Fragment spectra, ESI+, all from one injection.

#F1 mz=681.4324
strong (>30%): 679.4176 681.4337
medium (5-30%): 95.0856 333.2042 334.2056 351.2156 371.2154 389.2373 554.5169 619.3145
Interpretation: Ion formula probably C39H62NaO8+. This scan alone may not settle the call. RT 9.6 min.

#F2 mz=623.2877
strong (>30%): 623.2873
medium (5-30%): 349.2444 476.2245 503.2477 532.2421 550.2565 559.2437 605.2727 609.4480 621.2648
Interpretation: Ion formula probably C36H39N4O6+. This scan alone may not settle the call. RT 9.6 min.
Annotated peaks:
- 623.2873 = precursor
- 605.2727 = C36H37N4O5+
- 559.2437 = C35H33N3O4+•
- 532.2421 = C30H34N3O6+
- 476.2245 = C35H28N2+•
Ranked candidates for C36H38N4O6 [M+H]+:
- COC(=O)CCC1=C(C)c2cc3[nH]c(cc4nc(cc5[nH]c(cc1n2)c(CCC(=O)OC)c5C)C(C1CO1)=C4C)c(C1CO1)c3C: 0.11
- COC(=O)CCC1=C(C)c2cc3[nH]c(cc4[nH]c(cc5nc(cc1n2)C(CCC(=O)OC)=C5C)c(C1CO1)c4C)c(C1CO1)c3C: 0.11
- COC(=O)CCc1c(C)c2cc3nc(cc4nc(cc5[nH]c(cc1[nH]2)c(CCC(=O)OC)c5C)C(CC=O)=C4C)C(CC=O)=C3C: 0.06
- other: 0.72

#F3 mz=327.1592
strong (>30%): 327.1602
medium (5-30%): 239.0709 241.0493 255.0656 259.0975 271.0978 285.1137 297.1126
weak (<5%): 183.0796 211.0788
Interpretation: The ion is C20H23O4+. This scan alone may not settle the call. RT 9.9 min.

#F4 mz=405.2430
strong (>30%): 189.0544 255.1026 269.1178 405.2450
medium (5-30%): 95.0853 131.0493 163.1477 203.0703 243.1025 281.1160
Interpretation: By mass alone: 163.1477 C12H19+, 95.0853 C7H11+. RT 9.7 min.

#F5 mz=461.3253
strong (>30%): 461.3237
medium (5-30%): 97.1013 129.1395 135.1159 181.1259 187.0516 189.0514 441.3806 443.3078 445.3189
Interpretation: Ion formula probably C28H45O5+. RT 9.8 min.

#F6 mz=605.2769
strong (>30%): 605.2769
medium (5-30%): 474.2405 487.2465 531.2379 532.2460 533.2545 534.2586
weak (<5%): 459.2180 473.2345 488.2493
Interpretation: Losses from the precursor: C5H8O4 to 473.2345, C6H10O4 to 459.2180. RT 10.0 min.

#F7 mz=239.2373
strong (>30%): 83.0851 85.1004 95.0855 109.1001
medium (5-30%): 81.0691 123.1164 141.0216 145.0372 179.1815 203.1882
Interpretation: C16H31O+; most likely C16H32O2 as [M+H-H2O]+. No structure assigned. Class: Fatty Acyls. This scan alone may not settle the call. RT 9.9 min.
Annotated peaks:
- 123.1164 = C9H15+
- 109.1001 = C8H13+
- 95.0855 = C7H11+
- 85.1004 = C6H13+
- 83.0851 = C6H11+
- 81.0691 = C6H9+
Ranked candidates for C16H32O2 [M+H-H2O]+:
- Palmitic acid, CCCCCCCCCCCCCCCC(=O)O: 0.42
- 2,3-dimethyltetradecanoic acid, CCCCCCCCCCCC(C)C(C)C(=O)O: 0.03
- other: 0.55

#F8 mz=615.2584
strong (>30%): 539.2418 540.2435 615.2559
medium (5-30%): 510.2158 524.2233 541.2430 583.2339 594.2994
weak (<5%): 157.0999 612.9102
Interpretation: Ion formula probably C34H40NaO9+. RT 9.8 min.
Annotated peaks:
- 615.2559 = precursor
- 541.2430 = C30H37O9+
Ranked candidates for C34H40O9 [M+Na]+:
- COc1cc(CC2CC#CC3CCCC34CCC(C4)Oc3cc(cc(O)c3O)C3CC(OC(=O)CO)CC2O3)ccc1O (in silico): 0.17
- other: 0.83

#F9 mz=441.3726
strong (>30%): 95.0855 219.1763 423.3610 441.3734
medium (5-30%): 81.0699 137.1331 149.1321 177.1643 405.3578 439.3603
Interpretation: The ion is C30H49O2+. Class: Prenol lipids. RT 9.7 min.
Annotated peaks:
- 441.3734 = precursor
- 423.3610 = C30H47O+
- 177.1643 = C13H21+
- 149.1321 = C11H17+
- 137.1331 = C10H17+
- 95.0855 = C7H11+
- 81.0699 = C6H9+
Ranked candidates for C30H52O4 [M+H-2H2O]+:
- Protopanaxatriol, CC(C)=CCCC(C)(O)C1CCC2(C)C1C(O)CC1C3(C)CCC(O)C(C)(C)C3C(O)CC12C: 0.30
- other: 0.70

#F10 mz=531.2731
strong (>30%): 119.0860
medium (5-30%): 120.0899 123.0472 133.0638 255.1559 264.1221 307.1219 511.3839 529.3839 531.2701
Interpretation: Ion formula probably C29H35F4N4O+. This scan alone may not settle the call. RT 9.7 min.
Annotated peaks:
- 531.2701 = precursor
- 255.1559 = C15H21F2O+
- 133.0638 = C9H9O+

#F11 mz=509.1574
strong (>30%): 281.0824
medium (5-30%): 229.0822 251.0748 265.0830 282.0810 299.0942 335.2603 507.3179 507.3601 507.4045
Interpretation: Ion formula probably C29H26NaO7+. This ion alone may not settle the call. RT 9.6 min.

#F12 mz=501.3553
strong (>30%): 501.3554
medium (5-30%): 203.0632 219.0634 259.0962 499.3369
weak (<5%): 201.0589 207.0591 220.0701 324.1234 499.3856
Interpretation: Ion formula probably C31H49O5+. This scan alone may not settle the call. RT 9.6 min.

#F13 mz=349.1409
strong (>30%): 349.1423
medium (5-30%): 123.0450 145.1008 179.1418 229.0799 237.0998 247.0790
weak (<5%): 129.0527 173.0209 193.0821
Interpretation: Ion formula probably C20H22NaO4+. RT 9.6 min.

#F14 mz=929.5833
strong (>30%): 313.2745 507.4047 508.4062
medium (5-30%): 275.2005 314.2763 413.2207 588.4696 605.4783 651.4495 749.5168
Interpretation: Losses from the precursor: C6H12O6 to 749.5168, C12H20O10 to 605.4783. RT 9.6 min.

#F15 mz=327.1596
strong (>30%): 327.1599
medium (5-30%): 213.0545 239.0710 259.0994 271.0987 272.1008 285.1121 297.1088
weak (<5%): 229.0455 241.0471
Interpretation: The ion is C20H23O4+. This scan alone may not settle the call. RT 9.9 min.

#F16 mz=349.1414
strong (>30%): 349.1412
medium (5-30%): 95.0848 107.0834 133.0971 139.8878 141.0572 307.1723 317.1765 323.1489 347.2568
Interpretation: Ion formula probably C20H22NaO4+. This scan alone may not settle the call. RT 9.8 min.

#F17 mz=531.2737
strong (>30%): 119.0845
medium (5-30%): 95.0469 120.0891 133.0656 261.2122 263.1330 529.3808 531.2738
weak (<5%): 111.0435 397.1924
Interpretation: Ion formula probably C29H35F4N4O+. This scan alone may not settle the call. RT 9.7 min.
Annotated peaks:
- 531.2738 = precursor
- 261.2122 = C14H27F2N2+
- 133.0656 = C9H9O+
- 119.0845 = C9H11+

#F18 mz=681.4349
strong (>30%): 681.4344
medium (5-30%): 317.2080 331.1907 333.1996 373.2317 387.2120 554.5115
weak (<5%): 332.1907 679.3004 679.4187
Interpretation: Ion formula probably C39H62NaO8+. This scan alone may not settle the call. RT 9.8 min.

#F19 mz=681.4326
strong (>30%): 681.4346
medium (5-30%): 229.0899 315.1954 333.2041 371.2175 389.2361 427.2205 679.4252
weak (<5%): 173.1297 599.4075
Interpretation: Ion formula probably C39H62NaO8+. This scan alone may not settle the call. RT 9.5 min.

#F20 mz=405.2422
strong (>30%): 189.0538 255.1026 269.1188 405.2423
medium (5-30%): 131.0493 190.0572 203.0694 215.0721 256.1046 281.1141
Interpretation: Unassigned. RT 9.7 min.

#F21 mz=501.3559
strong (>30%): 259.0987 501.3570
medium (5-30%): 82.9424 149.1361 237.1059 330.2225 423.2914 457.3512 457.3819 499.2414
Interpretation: Ion formula probably C31H49O5+. This scan alone may not settle the call. Some main peaks are unassigned, so the spectrum may be mixed. RT 9.6 min.

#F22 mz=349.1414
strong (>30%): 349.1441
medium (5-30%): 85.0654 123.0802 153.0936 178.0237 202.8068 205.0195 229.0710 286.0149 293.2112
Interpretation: By mass alone: 123.0802 C8H11O+, 85.0654 C5H9O+. RT 9.5 min.

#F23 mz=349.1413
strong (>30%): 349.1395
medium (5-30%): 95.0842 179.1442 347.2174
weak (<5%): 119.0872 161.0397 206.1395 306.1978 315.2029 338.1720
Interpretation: The ion is C20H22NaO4+. This ion alone may not settle the call. RT 9.6 min.

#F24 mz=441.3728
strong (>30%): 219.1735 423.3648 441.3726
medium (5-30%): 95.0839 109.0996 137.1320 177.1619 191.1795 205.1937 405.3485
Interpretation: The ion is C30H49O2+. RT 9.7 min.

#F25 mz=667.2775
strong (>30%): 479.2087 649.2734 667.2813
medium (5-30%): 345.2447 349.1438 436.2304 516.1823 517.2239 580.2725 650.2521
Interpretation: Losses from the precursor: NH3 to 650.2521. RT 9.8 min.

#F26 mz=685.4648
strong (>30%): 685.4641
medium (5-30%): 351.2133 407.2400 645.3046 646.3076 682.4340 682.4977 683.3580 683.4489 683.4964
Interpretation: Unknown. RT 9.6 min.

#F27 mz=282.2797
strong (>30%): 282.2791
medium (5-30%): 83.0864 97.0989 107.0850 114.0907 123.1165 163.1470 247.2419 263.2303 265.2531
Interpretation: The ion is C18H36NO+. RT 9.5 min.

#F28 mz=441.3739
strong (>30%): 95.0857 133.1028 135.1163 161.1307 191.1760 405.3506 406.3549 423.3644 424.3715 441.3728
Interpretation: Ion formula probably C30H49O2+. RT 9.8 min.

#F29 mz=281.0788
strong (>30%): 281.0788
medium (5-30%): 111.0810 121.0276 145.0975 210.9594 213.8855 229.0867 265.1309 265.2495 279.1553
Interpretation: Ion formula probably C15H14NaO4+. This scan alone may not settle the call. RT 10.0 min.

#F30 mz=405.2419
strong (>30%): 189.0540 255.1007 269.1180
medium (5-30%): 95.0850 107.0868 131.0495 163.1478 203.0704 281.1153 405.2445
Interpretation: Formula candidates: C27H33O3+ (score 0.81, explains 71%). Under C27H33O3+: fragments: 269.1180 C17H17O3+, 255.1007 C16H15O3+, 203.0704 C12H11O3+, 189.0540 C11H9O3+, 163.1478 C12H19+, 131.0495 C9H7O+, 95.0850 C7H11+. RT 9.7 min.

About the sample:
Sample origin: Citrus sinensis
Mass spectrometer: maXis 4G
Preparation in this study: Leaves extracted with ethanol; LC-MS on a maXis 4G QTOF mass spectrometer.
Sample metadata: method: maXis 4G LC-MS; material: leaf; extract: ethanol
Title: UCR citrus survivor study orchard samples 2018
